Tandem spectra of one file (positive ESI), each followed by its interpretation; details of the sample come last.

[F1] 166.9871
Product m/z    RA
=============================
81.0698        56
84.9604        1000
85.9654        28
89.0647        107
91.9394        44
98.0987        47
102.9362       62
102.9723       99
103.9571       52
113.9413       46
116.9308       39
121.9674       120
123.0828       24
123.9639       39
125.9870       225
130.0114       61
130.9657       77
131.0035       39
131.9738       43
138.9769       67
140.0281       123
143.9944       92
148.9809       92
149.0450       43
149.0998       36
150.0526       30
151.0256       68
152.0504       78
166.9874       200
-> Likely inorganic or metal-containing ion. A better scan would help confirm this. Retention 1.0 min.

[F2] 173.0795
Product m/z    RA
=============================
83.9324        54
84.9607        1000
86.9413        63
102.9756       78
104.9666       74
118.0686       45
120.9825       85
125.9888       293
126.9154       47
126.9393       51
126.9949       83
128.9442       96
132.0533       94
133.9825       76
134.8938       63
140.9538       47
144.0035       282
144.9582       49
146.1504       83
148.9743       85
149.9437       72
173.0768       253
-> Likely inorganic or metal-containing ion. A better scan would help confirm this. Retention 1.1 min.

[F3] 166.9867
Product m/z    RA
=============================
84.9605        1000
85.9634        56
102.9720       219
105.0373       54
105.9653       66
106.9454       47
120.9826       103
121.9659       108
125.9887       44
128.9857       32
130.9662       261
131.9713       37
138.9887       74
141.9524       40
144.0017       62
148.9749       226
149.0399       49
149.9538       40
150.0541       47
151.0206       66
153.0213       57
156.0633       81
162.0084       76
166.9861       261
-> Likely inorganic or metal-containing ion. Retention 1.1 min.

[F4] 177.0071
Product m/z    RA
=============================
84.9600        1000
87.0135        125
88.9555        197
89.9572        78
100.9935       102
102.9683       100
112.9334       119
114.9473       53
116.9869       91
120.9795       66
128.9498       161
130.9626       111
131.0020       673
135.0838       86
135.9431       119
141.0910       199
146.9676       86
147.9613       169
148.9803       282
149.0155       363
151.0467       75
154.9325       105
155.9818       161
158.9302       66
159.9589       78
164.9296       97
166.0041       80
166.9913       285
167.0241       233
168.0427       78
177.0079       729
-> Likely inorganic or metal-containing ion. Retention 1.1 min.

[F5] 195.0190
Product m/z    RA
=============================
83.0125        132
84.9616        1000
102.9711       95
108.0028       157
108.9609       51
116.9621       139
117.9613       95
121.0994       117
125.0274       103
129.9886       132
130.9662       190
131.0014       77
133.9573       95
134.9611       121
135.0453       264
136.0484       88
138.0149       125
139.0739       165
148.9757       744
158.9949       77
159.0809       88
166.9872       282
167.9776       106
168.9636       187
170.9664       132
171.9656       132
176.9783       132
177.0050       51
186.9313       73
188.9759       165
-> Likely inorganic or metal-containing ion. Retention 1.1 min.

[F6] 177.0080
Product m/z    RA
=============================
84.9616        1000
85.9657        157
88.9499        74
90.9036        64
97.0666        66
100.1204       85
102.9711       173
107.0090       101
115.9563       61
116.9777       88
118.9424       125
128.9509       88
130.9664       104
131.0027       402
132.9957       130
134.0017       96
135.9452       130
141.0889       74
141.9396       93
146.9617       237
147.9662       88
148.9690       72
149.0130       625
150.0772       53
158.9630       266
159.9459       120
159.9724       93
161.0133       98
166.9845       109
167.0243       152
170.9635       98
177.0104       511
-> Likely inorganic or metal-containing ion. Retention 1.1 min.

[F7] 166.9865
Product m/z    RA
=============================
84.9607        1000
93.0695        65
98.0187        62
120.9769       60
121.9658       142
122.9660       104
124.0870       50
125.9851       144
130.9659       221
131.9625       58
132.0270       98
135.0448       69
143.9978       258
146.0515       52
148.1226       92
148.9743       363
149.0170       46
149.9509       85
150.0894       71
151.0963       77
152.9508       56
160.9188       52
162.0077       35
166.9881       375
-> Likely inorganic or metal-containing ion. Retention 1.1 min.

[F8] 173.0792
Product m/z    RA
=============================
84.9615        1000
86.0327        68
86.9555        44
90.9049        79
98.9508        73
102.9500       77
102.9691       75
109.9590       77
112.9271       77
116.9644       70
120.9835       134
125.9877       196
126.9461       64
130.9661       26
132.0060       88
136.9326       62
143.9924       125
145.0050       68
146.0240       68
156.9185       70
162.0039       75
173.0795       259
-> Likely inorganic or metal-containing ion. A better scan would help confirm this. Retention 1.1 min.

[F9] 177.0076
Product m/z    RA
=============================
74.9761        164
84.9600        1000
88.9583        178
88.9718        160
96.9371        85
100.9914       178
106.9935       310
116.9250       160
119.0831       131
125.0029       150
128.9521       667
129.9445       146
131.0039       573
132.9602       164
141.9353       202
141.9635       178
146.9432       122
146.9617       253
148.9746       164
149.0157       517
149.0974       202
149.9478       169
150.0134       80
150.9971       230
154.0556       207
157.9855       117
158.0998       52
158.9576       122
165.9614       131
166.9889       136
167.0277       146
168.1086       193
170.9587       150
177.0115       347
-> Likely iron adduct ion: FeC4H11NO3+. A better scan would help confirm this. Retention 1.1 min.

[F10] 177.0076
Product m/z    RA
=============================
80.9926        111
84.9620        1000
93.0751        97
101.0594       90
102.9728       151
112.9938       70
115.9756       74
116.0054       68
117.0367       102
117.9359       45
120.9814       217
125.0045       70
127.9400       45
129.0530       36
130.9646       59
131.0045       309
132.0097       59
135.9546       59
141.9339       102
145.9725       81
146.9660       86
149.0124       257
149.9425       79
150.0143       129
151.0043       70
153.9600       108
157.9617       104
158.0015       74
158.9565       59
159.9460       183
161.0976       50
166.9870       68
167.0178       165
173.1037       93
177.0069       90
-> Likely iron adduct ion: FeC4H11NO3+. A better scan would help confirm this. Retention 1.1 min.

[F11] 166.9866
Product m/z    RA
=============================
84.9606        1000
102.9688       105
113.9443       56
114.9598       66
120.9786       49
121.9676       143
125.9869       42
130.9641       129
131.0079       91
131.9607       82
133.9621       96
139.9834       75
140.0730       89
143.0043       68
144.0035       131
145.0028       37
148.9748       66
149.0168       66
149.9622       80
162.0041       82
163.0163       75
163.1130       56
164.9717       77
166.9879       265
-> Likely inorganic or metal-containing ion. Retention 1.1 min.

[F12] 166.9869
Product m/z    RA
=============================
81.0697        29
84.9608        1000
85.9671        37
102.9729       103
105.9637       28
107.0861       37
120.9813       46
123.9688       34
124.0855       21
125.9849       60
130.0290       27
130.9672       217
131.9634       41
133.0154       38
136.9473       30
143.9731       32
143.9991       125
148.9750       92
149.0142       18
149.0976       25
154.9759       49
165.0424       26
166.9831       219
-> Likely inorganic or metal-containing ion. Retention 1.1 min.

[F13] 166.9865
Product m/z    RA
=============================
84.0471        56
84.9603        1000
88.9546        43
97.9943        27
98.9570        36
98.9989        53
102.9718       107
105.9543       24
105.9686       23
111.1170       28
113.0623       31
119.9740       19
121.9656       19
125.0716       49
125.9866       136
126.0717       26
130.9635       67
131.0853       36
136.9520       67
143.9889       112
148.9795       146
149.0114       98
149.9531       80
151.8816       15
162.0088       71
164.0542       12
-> Likely inorganic or metal-containing ion. Retention 1.2 min.

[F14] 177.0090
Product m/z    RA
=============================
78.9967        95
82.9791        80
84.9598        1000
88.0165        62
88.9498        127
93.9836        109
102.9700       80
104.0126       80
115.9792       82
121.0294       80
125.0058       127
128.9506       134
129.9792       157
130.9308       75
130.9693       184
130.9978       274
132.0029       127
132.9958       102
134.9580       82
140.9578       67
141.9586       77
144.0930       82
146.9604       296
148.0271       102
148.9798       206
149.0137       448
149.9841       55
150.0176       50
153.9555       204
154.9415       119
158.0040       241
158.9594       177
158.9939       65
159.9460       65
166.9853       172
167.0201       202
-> Likely iron adduct ion: FeC4H11NO3+. A better scan would help confirm this. Retention 1.2 min.

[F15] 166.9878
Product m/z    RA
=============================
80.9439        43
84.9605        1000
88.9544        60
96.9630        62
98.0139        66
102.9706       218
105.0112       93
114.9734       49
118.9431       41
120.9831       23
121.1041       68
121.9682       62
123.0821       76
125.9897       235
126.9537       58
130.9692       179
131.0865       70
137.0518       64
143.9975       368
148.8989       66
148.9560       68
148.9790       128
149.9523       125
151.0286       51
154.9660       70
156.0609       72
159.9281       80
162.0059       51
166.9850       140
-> Likely inorganic or metal-containing ion. Retention 1.2 min.

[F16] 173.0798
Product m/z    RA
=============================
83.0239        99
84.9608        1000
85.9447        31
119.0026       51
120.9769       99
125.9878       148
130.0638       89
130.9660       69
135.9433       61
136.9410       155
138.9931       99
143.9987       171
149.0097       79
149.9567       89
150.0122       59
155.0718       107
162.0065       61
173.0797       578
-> Likely inorganic or metal-containing ion. A better scan would help confirm this. Retention 1.2 min.

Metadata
Acquired on: maXis 4G
Run type: blank
Data set: Nobel twin study blood plasma
